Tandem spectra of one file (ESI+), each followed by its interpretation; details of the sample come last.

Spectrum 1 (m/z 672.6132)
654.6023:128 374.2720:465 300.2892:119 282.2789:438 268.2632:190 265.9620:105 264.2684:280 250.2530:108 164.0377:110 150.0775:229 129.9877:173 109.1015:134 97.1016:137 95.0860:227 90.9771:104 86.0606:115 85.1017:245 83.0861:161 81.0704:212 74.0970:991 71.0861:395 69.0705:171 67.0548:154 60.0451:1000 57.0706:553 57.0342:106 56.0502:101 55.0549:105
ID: A weak lead: Cer 40:0;O5, C40H81NO6, [M+H]+. It comes off at 779 s.
Fragment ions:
55.0549 = C4H7+
56.0502 = C3H6N+
57.0342 = C3H5O+
57.0706 = C4H9+
60.0451 = C2H6NO+
67.0548 = C5H7+
69.0705 = C5H9+
71.0861 = C5H11+
74.0970 = C4H12N+
81.0704 = C6H9+
83.0861 = C6H11+
85.1017 = C6H13+
86.0606 = C4H8NO+
95.0860 = C7H11+
97.1016 = C7H13+
109.1015 = C8H13+
150.0775 = C5H12NO4+
250.2530 = C17H32N+

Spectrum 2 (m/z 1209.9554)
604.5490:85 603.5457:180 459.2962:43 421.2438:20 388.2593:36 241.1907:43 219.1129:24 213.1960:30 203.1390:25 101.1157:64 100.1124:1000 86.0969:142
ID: Low-mass fragments fit 100.1124 C6H14N+, 86.0969 C5H12N+. Formula: undetermined. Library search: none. It comes off at 776 s.

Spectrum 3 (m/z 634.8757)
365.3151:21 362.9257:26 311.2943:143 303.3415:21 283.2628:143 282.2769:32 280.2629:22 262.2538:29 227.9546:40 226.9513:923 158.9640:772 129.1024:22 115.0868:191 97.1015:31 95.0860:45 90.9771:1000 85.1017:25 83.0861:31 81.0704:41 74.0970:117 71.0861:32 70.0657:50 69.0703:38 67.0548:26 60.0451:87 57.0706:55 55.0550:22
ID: Likely inorganic or metal-containing ion. A better scan would help confirm this. It comes off at 776 s.

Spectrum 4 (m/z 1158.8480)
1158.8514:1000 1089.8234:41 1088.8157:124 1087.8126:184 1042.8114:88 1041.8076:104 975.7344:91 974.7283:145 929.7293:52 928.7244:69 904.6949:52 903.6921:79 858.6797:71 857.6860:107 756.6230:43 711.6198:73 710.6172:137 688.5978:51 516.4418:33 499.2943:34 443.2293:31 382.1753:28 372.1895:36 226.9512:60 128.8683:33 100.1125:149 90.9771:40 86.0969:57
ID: Low-mass fragments fit 100.1125 C6H14N+, 86.0969 C5H12N+. Formula: undetermined. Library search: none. It comes off at 779 s.

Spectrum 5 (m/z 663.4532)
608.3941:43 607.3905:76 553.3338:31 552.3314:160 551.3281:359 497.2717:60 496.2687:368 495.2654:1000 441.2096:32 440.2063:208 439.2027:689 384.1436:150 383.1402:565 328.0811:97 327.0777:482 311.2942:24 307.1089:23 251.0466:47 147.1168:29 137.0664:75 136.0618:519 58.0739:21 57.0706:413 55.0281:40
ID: Likely Tris(2,4-di-tert-butylphenyl)phosphate, CC(C)(C)c1ccc(OP(=O)(Oc2ccc(C(C)(C)C)cc2C(C)(C)C)Oc2ccc(C(C)(C)C)cc2C(C)(C)C)c(C(C)(C)C)c1 (C42H63O4P, [M+H]+). It comes off at 784 s.

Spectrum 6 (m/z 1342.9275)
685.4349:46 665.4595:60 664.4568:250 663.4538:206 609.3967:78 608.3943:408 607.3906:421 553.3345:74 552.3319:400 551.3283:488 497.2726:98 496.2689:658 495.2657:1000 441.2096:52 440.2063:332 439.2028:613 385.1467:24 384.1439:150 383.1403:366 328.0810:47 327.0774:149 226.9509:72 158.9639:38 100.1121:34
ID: Ion formula C84H130NO8P2+; adduct and structure open. This ion alone may not settle the call. It comes off at 786 s.

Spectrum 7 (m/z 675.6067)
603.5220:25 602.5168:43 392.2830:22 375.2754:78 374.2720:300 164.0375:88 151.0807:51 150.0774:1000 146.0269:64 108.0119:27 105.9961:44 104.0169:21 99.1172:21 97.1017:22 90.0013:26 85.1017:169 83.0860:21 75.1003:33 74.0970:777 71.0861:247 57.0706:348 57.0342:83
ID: Low-mass fragments fit 85.1017 C6H13+, 74.0970 C4H12N+, 71.0861 C5H11+. Formula: undetermined. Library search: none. It comes off at 779 s.

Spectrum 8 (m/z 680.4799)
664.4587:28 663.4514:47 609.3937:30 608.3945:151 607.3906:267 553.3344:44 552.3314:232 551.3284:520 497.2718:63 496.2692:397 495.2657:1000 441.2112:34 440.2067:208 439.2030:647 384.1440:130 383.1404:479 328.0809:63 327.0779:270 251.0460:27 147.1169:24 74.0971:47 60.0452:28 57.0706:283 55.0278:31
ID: Ion formula C42H67NO4P+; adduct and structure open. It comes off at 785 s.

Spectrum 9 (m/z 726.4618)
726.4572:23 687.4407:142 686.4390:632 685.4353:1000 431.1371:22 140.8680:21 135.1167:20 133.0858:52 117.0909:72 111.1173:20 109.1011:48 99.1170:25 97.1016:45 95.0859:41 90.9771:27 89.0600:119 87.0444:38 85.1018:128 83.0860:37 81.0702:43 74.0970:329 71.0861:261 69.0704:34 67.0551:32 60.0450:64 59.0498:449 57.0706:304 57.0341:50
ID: Low-mass fragments fit 89.0600 C4H9O2+, 85.1018 C6H13+, 74.0970 C4H12N+, 71.0861 C5H11+, 60.0450 C2H6NO+. Formula: undetermined. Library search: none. It comes off at 786 s.

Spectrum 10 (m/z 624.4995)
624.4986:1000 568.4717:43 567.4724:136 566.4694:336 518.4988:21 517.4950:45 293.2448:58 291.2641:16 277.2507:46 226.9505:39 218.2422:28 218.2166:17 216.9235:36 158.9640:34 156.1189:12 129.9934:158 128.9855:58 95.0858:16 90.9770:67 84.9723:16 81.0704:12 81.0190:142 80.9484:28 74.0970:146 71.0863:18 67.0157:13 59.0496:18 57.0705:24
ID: Ion formula C40H66NO4+; adduct and structure open. A better scan would help confirm this. It comes off at 777 s.

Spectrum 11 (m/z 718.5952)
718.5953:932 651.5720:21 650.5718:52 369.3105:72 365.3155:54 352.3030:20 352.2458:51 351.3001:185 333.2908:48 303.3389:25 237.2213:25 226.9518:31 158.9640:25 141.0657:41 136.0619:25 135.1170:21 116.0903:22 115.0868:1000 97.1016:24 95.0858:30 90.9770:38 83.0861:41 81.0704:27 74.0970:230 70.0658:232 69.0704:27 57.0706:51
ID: Low-mass fragments fit 115.0868 C5H11N2O+, 74.0970 C4H12N+, 70.0658 C4H8N+. Formula: undetermined. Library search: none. It comes off at 778 s.

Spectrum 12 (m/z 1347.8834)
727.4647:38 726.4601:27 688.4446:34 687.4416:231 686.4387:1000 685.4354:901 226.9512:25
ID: Ion formula C84H126NaO8P2+; adduct and structure open. This ion alone may not settle the call. Much of the strong signal is not assigned to this ion. It comes off at 786 s.

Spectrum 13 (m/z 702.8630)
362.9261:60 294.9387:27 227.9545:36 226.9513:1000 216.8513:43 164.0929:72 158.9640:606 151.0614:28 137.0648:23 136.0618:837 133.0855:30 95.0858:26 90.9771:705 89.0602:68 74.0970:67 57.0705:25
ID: Low-mass fragments fit 136.0618 C5H6N5+, 89.0602 C4H9O2+, 74.0970 C4H12N+. Formula: undetermined. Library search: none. It comes off at 776 s.

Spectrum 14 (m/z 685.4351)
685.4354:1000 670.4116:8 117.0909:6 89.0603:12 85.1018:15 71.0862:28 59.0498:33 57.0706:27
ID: Tentatively Tris(2,4-di-tert-butylphenyl)phosphate, CC(C)(C)c1ccc(OP(=O)(Oc2ccc(C(C)(C)C)cc2C(C)(C)C)Oc2ccc(C(C)(C)C)cc2C(C)(C)C)c(C(C)(C)C)c1 (C42H63O4P, [M+Na]+). Likely class: Organic phosphoric acids and derivatives. This ion alone may not settle the call. It comes off at 784 s.
Fragment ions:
57.0706 = C4H9+
59.0498 = C3H7O+
71.0862 = C5H11+
85.1018 = C6H13+
685.4354 = C42H63NaO4P+ (precursor)

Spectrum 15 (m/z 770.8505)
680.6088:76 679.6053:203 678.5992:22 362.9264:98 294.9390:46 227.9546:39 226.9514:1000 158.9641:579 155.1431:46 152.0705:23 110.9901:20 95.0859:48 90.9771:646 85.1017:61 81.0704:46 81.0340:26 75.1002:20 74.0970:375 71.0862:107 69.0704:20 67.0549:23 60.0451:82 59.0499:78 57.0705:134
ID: Low-mass fragments fit 85.1017 C6H13+, 74.0970 C4H12N+, 71.0862 C5H11+, 60.0451 C2H6NO+. Formula: undetermined. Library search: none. It comes off at 780 s.

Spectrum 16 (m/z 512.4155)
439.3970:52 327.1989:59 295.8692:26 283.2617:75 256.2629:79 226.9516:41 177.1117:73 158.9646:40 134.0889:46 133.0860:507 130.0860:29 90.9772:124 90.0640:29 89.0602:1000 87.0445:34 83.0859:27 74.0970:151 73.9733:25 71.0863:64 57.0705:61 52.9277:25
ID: Tentatively Dodecylheptaglycol, CCCCCCCCCCCCOCCOCCOCCOCCOCCOCCOCCO or a related isomer (C26H54O8, [M+NH4]+). Likely class: Organooxygen compounds. It comes off at 784 s.
Fragment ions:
57.0705 = C4H9+
71.0863 = C5H11+
89.0602 = C4H9O2+
133.0860 = C6H13O3+
Candidates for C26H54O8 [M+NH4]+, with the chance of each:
Dodecylheptaglycol, CCCCCCCCCCCCOCCOCCOCCOCCOCCOCCOCCO (0.59)
not listed (0.41)

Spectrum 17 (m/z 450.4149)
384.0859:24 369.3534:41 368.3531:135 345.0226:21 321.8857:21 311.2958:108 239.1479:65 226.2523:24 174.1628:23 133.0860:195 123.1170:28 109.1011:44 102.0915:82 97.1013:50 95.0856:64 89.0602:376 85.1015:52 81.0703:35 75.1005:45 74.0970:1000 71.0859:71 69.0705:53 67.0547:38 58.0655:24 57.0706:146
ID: Tentative composition C25H56NO5+. It comes off at 783 s.
Fragment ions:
57.0706 = C4H9+
69.0705 = C5H9+
71.0859 = C5H11+
85.1015 = C6H13+
95.0856 = C7H11+
97.1013 = C7H13+
109.1011 = C8H13+
368.3531 = C23H46NO2+ loss of C2H10O3

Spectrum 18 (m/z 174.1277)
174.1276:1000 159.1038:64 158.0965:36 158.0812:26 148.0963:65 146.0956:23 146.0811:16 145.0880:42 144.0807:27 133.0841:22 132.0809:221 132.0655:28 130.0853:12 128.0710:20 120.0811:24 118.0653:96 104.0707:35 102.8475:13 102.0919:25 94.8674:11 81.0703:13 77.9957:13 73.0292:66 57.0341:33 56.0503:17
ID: Likely formula C12H15N ([M+H]+, ion C12H16N+). It comes off at 781 s.

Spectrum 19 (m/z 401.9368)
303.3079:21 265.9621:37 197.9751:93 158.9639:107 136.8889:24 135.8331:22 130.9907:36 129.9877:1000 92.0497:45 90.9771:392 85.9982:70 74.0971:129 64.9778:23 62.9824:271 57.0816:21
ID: Likely inorganic or metal-containing ion. It comes off at 783 s.

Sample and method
Source given for the study: environmental samples
Mass spectrometer: Q Exactive HF
Preparation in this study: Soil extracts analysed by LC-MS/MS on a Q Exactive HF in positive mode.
Material: forest soil
Method: positive mode LC-MS/MS, Q Exactive HF
Setting: forest
Title: Tuebingen Forest Soil Meta-Metabolome
